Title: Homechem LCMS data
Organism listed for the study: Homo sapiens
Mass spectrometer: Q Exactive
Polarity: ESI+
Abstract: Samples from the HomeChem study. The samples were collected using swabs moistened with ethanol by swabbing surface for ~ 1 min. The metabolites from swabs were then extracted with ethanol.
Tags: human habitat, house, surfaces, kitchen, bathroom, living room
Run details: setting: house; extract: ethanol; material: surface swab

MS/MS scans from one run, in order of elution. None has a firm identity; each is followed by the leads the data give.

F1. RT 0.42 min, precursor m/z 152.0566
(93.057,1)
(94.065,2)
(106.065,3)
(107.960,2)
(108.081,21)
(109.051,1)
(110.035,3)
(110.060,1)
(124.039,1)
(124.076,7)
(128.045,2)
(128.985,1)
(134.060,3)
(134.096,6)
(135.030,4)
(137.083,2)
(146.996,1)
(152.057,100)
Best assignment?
Composition C5H6N5O+; not identified further.

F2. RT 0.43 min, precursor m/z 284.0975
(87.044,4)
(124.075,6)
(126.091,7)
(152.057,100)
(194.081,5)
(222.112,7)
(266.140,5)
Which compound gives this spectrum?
[M+H]+ of C10H13N5O5; a weak lead is Guanosine, Nc1nc2c(ncn2C2OC(CO)C(O)C2O)c(=O)[nH]1 or something close to it. Class: Purine nucleosides.
Ranked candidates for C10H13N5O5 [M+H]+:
37% Guanosine, Nc1nc2c(ncn2C2OC(CO)C(O)C2O)c(=O)[nH]1
63% something else
Peak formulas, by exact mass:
152.057 = C5H6N5O+
126.091 = C7H12NO+
124.075 = C7H10NO+
87.044 = C4H7O2+

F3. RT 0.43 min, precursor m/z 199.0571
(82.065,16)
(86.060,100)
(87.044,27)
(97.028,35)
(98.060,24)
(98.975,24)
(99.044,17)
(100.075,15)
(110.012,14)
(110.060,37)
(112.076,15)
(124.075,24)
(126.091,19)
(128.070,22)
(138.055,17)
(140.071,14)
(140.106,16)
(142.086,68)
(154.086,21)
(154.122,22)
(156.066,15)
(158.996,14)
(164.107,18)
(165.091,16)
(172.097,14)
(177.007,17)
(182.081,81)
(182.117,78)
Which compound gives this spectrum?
Small ions: 99.044 C5H7O2+, 87.044 C4H7O2+.
